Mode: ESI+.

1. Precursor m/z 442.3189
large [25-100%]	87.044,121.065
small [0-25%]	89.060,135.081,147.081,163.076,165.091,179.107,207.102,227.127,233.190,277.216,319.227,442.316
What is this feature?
C24H44NO6+; most likely C24H40O6 as [M+NH4]+. No structure assigned. A better scan would help confirm this. (p = 0.76). Elutes at 5.9 min.
Annotated peaks: m/z 442.316 C24H44NO6+ (precursor); m/z 277.216 C18H29O2+; m/z 233.190 C16H25O+; m/z 227.127 C12H19O4+; m/z 207.102 C12H15O3+; m/z 179.107 C11H15O2+; m/z 165.091 C10H13O2+; m/z 163.076 C10H11O2+; m/z 147.081 C10H11O+; m/z 135.081 C9H11O+; m/z 121.065 C8H9O+; m/z 87.044 C4H7O2+

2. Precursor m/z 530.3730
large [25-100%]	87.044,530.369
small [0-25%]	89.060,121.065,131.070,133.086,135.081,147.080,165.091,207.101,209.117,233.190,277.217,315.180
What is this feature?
Fragments with one fitting formula: 133.086 C6H13O3+, 131.070 C6H11O3+, 121.065 C8H9O+, 89.060 C4H9O2+, 87.044 C4H7O2+. Formula: undetermined. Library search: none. Elutes at 5.9 min.

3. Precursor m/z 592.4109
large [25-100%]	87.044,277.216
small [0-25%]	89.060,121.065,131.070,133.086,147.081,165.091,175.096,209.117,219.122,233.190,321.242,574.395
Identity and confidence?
Fragments with one fitting formula: 133.086 C6H13O3+, 131.070 C6H11O3+, 121.065 C8H9O+, 89.060 C4H9O2+, 87.044 C4H7O2+. Ranked ion formulas (unconfirmed): C36H54N3O4+, score 0.29. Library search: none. Elutes at 5.9 min.

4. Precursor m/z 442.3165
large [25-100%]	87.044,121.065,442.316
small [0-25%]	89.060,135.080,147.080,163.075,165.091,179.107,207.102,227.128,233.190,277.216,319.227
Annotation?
C24H44NO6+; most likely C24H40O6 as [M+NH4]+. No structure assigned. (p = 0.89). Elutes at 5.9 min.
Annotated peaks: m/z 442.316 C24H44NO6+ (precursor); m/z 277.216 C18H29O2+; m/z 233.190 C16H25O+; m/z 227.128 C12H19O4+; m/z 207.102 C12H15O3+; m/z 179.107 C11H15O2+; m/z 165.091 C10H13O2+; m/z 163.075 C10H11O2+; m/z 147.080 C10H11O+; m/z 135.080 C9H11O+; m/z 121.065 C8H9O+; m/z 87.044 C4H7O2+

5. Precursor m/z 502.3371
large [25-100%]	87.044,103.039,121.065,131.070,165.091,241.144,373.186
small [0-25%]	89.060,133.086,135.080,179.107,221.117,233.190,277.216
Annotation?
[M+NH4]+ of C26H44O8; best candidate, uncertain: CC(C)(C)CC(C)(C)c1ccc(OCCOCCOCCOCCOCCOCC(=O)O)cc1. (p = 0.59). Elutes at 6.0 min.
Annotated peaks: m/z 373.186 C18H29O8+; m/z 277.216 C18H29O2+; m/z 241.144 C13H21O4+; m/z 233.190 C16H25O+; m/z 221.117 C13H17O3+; m/z 179.107 C11H15O2+; m/z 165.091 C10H13O2+; m/z 135.080 C9H11O+; m/z 133.086 C6H13O3+; m/z 131.070 C6H11O3+; m/z 121.065 C8H9O+; m/z 103.039 C4H7O3+; m/z 89.060 C4H9O2+; m/z 87.044 C4H7O2+
Ranked candidates for C26H44O8 [M+NH4]+: CC(C)(C)CC(C)(C)c1ccc(OCCOCCOCCOCCOCCOCC(=O)O)cc1 (59%); CCCCCCCCc1ccc(OCCOCCOCCOCCOCCOCC(=O)O)cc1 (12%); CCCCCC(C)(C)c1ccc(OCCOCCOCCOCCOCCOCC(=O)O)cc1 (3%); none of these (26%)

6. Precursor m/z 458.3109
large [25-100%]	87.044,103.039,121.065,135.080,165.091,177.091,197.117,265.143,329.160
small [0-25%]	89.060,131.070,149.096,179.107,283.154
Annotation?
C24H44NO7+; most likely C24H40O7 as [M+NH4]+. No structure assigned. (p = 0.83). Elutes at 6.0 min.
Annotated peaks: m/z 329.160 C16H25O7+; m/z 283.154 C15H23O5+; m/z 197.117 C11H17O3+; m/z 179.107 C11H15O2+; m/z 177.091 C11H13O2+; m/z 165.091 C10H13O2+; m/z 149.096 C10H13O+; m/z 135.080 C9H11O+; m/z 131.070 C6H11O3+; m/z 121.065 C8H9O+; m/z 103.039 C4H7O3+; m/z 87.044 C4H7O2+
Ranked candidates for C24H40O7 [M+NH4]+: CC(C)(C)CC(C)(C)c1ccc(OCCOCCOCCOCCOCC(=O)O)cc1 (in silico) (12%); CCCCCC(C)(C)c1ccc(OCCOCCOCCOCCOCC(=O)O)cc1 (10%); none of these (78%)

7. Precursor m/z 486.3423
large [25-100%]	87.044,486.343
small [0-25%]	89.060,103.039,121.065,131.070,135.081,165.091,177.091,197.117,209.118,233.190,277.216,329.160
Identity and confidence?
C26H48NO7+; most likely C26H44O7 as [M+NH4]+. No structure assigned. (p = 0.86). Elutes at 6.0 min.
Annotated peaks: m/z 486.343 C26H48NO7+ (precursor); m/z 329.160 C16H25O7+; m/z 277.216 C18H29O2+; m/z 233.190 C16H25O+; m/z 209.118 C12H17O3+; m/z 197.117 C11H17O3+; m/z 177.091 C11H13O2+; m/z 165.091 C10H13O2+; m/z 135.081 C9H11O+; m/z 131.070 C6H11O3+; m/z 121.065 C8H9O+; m/z 103.039 C4H7O3+; m/z 87.044 C4H7O2+

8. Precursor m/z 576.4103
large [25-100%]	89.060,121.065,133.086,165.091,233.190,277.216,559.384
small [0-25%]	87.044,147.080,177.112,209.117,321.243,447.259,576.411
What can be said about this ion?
[M+NH4]+ of C30H54O9; best candidate, uncertain: Anapoe-X-114, CC(C)(C)CC(C)(C)c1ccc(OCCOCCOCCOCCOCCOCCOCCOCCO)cc1. (p = 0.53). Elutes at 6.0 min.
Annotated peaks: m/z 576.411 C30H58NO9+ (precursor); m/z 559.384 C30H55O9+ (NH3 lost); m/z 447.259 C22H39O9+; m/z 277.216 C18H29O2+; m/z 233.190 C16H25O+; m/z 209.117 C12H17O3+; m/z 177.112 C8H17O4+; m/z 165.091 C10H13O2+; m/z 147.080 C10H11O+; m/z 133.086 C6H13O3+; m/z 121.065 C8H9O+; m/z 89.060 C4H9O2+; m/z 87.044 C4H7O2+
Ranked candidates for C30H54O9 [M+NH4]+: Anapoe-X-114, CC(C)(C)CC(C)(C)c1ccc(OCCOCCOCCOCCOCCOCCOCCOCCO)cc1 (53%); CCCCCCCCc1ccc(OCCOCCOCCOCCOCCOCCOCCOCCO)cc1 (11%); none of these (36%)

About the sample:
Source given for the study: environmental samples
Mass spectrometer: Q Exactive
Study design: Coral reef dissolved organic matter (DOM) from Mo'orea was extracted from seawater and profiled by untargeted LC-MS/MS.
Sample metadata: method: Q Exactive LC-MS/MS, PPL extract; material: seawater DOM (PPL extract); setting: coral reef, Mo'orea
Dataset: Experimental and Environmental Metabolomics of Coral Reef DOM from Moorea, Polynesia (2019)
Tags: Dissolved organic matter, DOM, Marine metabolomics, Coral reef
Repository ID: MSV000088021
